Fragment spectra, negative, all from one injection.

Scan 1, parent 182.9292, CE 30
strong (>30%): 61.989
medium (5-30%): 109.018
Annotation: Likely inorganic or metal-containing ion. A better scan would help confirm this. Retention time: 147 s.

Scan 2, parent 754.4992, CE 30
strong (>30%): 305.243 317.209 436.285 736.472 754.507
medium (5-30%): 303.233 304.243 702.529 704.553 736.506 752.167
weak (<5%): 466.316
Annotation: Best ion formula, uncertain: C41H73NO9P-. Retention time: 142 s.
Peaks:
  m/z 303.233 C20H31O2-
  m/z 317.209 C20H29O3-
  m/z 436.285 C21H43NO6P-
  m/z 466.316 C26H44NO6-
  m/z 754.507 precursor

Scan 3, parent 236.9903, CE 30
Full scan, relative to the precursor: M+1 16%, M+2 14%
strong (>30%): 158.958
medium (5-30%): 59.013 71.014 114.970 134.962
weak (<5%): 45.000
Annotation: Likely inorganic or metal-containing ion. Retention time: 142 s.

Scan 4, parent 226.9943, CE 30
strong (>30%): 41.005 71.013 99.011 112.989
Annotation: Ion C6H8ClO7-, likely [M+Cl]- of C6H8O7; structure open. Another ion of the same compound would help confirm this. The spectrum may be mixed. Retention time: 146 s.
Peaks:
  m/z 41.005 C2HO- loss of C4H7ClO6
  m/z 71.013 C3H3O2- loss of C3H5ClO5
  m/z 112.989 C4HO4- loss of C2H7ClO3

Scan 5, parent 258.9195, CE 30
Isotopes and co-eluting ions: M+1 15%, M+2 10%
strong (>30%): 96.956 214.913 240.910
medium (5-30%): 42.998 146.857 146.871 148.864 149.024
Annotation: Likely inorganic or metal-containing ion. Retention time: 156 s.

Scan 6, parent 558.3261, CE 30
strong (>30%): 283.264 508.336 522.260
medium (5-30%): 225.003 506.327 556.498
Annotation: A weak lead: LPC 18:0, C26H54NO7P, [M+Cl]-. The spectrum may be mixed. Retention time: 154 s.
Peaks:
  m/z 283.264 C18H35O2-

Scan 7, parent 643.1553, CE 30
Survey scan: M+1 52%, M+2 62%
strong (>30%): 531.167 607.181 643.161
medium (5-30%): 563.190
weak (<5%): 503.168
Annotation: Neutral losses: HCl to 607.181, HPO3 to 563.190. Formula: undetermined. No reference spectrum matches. Retention time: 154 s.

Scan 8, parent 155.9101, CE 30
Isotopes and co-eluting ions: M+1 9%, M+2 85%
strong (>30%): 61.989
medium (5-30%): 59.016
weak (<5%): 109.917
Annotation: Likely inorganic or metal-containing ion. A better scan would help confirm this. Retention time: 148 s.

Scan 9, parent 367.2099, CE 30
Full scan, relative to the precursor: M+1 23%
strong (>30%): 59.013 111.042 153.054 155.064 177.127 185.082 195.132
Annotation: Best ion formula, uncertain: C20H31O6-. A better scan would help confirm this. Much of the strong signal is not assigned to this ion. Retention time: 149 s.

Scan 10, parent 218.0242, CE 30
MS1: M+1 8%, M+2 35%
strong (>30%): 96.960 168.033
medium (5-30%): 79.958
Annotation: Ion C5H13ClNO4S-, likely [M+Cl]- of C5H13NO4S; structure open. Another ion of the same compound would help confirm this. Retention time: 148 s.
Peaks:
  m/z 96.960 HO4S- loss of C5H12ClN
  m/z 168.033 C4H10NO4S- loss of CH3Cl

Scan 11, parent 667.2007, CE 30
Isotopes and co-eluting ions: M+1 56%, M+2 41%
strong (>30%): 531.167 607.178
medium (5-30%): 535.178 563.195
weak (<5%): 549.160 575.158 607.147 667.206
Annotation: Best ion formula, uncertain: C34H35O14-. Retention time: 143 s.
Peaks:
  m/z 563.195 C31H31O10- loss of C3H4O4
  m/z 575.158 C31H27O11- loss of C3H8O3
  m/z 607.178 C32H31O12- loss of C2H4O2
  m/z 667.206 precursor

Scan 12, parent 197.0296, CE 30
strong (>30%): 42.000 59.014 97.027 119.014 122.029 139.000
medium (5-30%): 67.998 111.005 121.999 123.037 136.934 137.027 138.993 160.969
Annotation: Best ion formula, uncertain: C6H5N4O4-. A better scan would help confirm this. Much of the strong signal is not assigned to this ion. Retention time: 143 s.

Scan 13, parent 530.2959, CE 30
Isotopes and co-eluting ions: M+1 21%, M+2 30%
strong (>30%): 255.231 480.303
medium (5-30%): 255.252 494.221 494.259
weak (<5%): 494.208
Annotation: Best ion formula, uncertain: C24H50ClNO7P-. Retention time: 151 s.

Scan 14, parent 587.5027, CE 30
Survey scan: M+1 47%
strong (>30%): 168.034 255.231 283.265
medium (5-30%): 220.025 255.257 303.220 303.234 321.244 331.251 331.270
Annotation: Best ion formula, uncertain: C38H67O4-. Retention time: 144 s.
Peaks:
  m/z 255.231 C16H31O2-
  m/z 283.265 C18H35O2-
  m/z 303.234 C20H31O2-
  m/z 321.244 C20H33O3-
Chance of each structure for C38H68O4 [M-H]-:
  0.26 C=C1CCC2C(C)(C(=O)O)CCCC2(C)C1CCC(C)CCOC(=O)CCCCCCCCCCCCCCCCC
  0.03 10-octadecanoyloxyicosa-11,14,17-trienoic acid, CCC=CCC=CCC=CC(CCCCCCCCC(=O)O)OC(=O)CCCCCCCCCCCCCCCCC
  0.71 other

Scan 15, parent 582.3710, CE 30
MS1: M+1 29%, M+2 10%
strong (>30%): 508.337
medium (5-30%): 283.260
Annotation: Likely the lipid LPC 18:0 (C26H54NO7P, [M+CH3COO]-). Retention time: 143 s.
Peaks:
  m/z 508.337 C25H51NO7P- loss of C3H6O2

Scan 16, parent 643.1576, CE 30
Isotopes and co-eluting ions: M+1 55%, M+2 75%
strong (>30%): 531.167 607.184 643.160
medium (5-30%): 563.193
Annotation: Neutral losses: HCl to 607.184, HPO3 to 563.193. Ranked ion formulas (unconfirmed): C25H36ClO17-, score 0.08. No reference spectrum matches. Retention time: 155 s.

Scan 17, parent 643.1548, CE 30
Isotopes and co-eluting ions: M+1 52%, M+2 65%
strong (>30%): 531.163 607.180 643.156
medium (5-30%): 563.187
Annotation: Neutral losses: HCl to 607.180. Ranked ion formulas (unconfirmed): C32H32ClO12-, score 0.15. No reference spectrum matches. Retention time: 150 s.

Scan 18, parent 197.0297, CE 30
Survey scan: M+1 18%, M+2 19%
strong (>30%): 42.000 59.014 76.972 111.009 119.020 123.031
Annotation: Best ion formula, uncertain: C6H5N4O4-. A better scan would help confirm this. Retention time: 137 s.
Peaks:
  m/z 42.000 CNO- loss of C5H5N3O3
  m/z 59.014 C2H3O2- loss of C4H2N4O2
  m/z 123.031 C4H3N4O- loss of C2H2O3
Chance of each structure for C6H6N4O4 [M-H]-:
  0.12 1-methoxy-7,9-dihydro-3H-purine-2,6,8-trione, COn1c(=O)[nH]c2[nH]c(=O)[nH]c2c1=O
  0.03 1-(hydroxymethyl)-7,9-dihydro-3H-purine-2,6,8-trione, O=c1[nH]c2[nH]c(=O)n(CO)c(=O)c2[nH]1
  0.85 other

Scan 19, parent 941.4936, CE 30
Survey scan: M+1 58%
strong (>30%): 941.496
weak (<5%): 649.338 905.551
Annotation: Best ion formula, uncertain: C49H79ClO13P-. Another ion of the same compound would help confirm this. Retention time: 152 s.

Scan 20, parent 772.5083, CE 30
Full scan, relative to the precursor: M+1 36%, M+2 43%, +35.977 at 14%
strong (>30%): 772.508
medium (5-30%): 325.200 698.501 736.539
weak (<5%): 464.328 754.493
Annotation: Best ion formula, uncertain: C41H75NO10P-. A better scan would help confirm this. Retention time: 141 s.

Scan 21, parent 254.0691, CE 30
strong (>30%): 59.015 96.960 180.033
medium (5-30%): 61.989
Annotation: Ranked ion formulas (unconfirmed): C8H16NO6S-, score 0.83. If C8H16NO6S-: fragment formulas: 180.033 C5H10NO4S-, 96.960 HO4S-, 59.015 C2H3O2-. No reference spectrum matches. Retention time: 143 s.

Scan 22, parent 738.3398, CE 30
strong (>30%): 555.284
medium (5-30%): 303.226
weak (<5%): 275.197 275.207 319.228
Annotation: Formula: undetermined. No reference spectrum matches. The spectrum may be mixed. Retention time: 142 s.

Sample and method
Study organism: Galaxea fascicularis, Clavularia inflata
Acquired on: ABI Sciex 6600 TripleTOF
Material: whole coral holobiont
Treatment: heat stress (33 °C)
Method: HILIC, negative mode
Time: 72 h
Sample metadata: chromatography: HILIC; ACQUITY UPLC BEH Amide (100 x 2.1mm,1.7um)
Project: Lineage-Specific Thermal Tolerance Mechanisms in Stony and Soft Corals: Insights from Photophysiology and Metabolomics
